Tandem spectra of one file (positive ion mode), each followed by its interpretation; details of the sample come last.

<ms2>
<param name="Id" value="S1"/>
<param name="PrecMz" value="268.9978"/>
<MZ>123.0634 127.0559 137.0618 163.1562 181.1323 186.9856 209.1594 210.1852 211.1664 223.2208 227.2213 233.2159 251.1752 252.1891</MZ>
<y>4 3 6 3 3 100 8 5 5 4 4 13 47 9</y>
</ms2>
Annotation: Probably not a sample metabolite as such: salt cluster ion, C6H9O6Na4+. This scan alone may not settle the call. Confidence 0.95. tR 89.2 min.

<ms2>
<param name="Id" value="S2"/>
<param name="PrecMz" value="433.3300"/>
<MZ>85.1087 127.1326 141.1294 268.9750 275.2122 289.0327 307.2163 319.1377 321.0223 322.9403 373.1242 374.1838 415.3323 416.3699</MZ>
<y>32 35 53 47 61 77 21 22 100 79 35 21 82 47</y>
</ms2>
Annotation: Tentative composition C27H45O4+. Much of the strong signal is not assigned to this ion. tR 89.9 min.

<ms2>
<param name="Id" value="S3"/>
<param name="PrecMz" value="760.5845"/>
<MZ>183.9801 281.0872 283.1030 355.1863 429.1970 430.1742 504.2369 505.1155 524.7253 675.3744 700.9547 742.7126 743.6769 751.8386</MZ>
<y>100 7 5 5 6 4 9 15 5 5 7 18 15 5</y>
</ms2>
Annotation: Composition C42H83NO8P+; not identified further. This scan alone may not settle the call. tR 89.5 min.

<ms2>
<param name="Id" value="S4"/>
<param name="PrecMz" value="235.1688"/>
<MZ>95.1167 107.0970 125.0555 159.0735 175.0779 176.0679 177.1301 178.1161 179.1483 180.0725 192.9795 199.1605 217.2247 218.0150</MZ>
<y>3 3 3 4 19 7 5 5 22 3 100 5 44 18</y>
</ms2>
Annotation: Tentative composition C15H23O2+. This scan alone may not settle the call. Much of the strong signal is not assigned to this ion. tR 89.9 min.

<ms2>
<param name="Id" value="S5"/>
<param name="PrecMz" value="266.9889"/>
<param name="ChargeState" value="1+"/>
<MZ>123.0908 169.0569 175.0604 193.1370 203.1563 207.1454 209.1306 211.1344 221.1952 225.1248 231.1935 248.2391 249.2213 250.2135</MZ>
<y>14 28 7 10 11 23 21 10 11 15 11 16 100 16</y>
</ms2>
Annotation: Reads as inorganic or metal-containing ion. This scan alone may not settle the call. Confidence 0.78. tR 90.0 min.

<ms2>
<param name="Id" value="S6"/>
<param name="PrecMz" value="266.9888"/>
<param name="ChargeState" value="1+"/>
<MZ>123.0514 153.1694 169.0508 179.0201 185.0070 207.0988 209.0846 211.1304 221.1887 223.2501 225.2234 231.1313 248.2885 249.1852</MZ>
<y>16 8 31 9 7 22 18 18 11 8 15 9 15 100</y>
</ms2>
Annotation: Reads as inorganic or metal-containing ion. This scan alone may not settle the call. Confidence 0.78. tR 89.0 min.

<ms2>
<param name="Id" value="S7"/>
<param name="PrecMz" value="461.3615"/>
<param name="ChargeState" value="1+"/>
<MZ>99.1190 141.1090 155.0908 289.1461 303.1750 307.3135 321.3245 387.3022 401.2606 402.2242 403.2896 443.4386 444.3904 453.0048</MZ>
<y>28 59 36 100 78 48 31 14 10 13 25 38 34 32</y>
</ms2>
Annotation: Tentative composition C29H49O4+. This scan alone may not settle the call. Much of the strong signal is not assigned to this ion. tR 89.4 min.

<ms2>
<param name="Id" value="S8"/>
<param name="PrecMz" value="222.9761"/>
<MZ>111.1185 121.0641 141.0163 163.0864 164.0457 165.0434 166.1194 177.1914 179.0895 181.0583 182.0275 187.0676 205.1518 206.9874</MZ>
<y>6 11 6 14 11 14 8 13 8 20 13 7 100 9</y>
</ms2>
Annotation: Reads as inorganic or metal-containing ion. This scan alone may not settle the call. Confidence 0.78. tR 89.9 min.

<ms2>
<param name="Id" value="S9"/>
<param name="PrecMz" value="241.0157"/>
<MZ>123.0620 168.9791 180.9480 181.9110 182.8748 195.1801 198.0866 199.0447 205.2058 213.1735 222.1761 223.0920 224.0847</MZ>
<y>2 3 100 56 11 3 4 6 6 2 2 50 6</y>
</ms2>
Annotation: Reads as inorganic or metal-containing ion. This scan alone may not settle the call. Confidence 0.78. tR 89.8 min.

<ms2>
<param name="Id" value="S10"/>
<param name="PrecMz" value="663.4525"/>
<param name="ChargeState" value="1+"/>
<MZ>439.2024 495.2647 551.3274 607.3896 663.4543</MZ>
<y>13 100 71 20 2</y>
<ion>"C26H32O4P+" "C30H40O4P+" "C34H48O4P+" "C38H56O4P+ (C4H8 lost)" "precursor"</ion>
</ms2>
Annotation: [M+H]+ of C42H63O4P; best candidate, uncertain: Tris(2,4-di-tert-butylphenyl)phosphate, CC(C)(C)c1ccc(OP(=O)(Oc2ccc(C(C)(C)C)cc2C(C)(C)C)Oc2ccc(C(C)(C)C)cc2C(C)(C)C)c(C(C)(C)C)c1. Confidence 0.54. tR 89.3 min.
Ranked candidates for C42H63O4P [M+H]+: Tris(2,4-di-tert-butylphenyl)phosphate, CC(C)(C)c1ccc(OP(=O)(Oc2ccc(C(C)(C)C)cc2C(C)(C)C)Oc2ccc(C(C)(C)C)cc2C(C)(C)C)c(C(C)(C)C)c1 0.54 | tris(3,5-ditert-butylphenyl) phosphate, CC(C)(C)c1cc(OP(=O)(Oc2cc(C(C)(C)C)cc(C(C)(C)C)c2)Oc2cc(C(C)(C)C)cc(C(C)(C)C)c2)cc(C(C)(C)C)c1 0.04 | not listed 0.42

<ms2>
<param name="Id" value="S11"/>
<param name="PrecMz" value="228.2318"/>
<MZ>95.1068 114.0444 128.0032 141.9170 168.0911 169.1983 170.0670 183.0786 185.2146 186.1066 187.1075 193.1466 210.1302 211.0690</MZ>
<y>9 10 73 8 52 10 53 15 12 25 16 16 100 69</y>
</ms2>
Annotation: Tentative composition C14H30NO+. This scan alone may not settle the call. tR 89.7 min.

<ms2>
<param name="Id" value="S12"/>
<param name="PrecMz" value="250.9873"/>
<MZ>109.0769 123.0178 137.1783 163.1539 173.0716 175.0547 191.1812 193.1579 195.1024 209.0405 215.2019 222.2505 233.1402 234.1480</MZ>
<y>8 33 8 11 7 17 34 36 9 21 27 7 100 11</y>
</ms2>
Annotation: Reads as inorganic or metal-containing ion. This scan alone may not settle the call. Confidence 0.78. tR 89.5 min.

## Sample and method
Sample origin: Homo sapiens
Instrument: LTQ Orbitrap Velos
Run details: time: 24 hours; treatment: MERS-CoV delta4b mutant infection; method: lipidomics, positive mode; material: Calu-3 2B4 cells
Dataset: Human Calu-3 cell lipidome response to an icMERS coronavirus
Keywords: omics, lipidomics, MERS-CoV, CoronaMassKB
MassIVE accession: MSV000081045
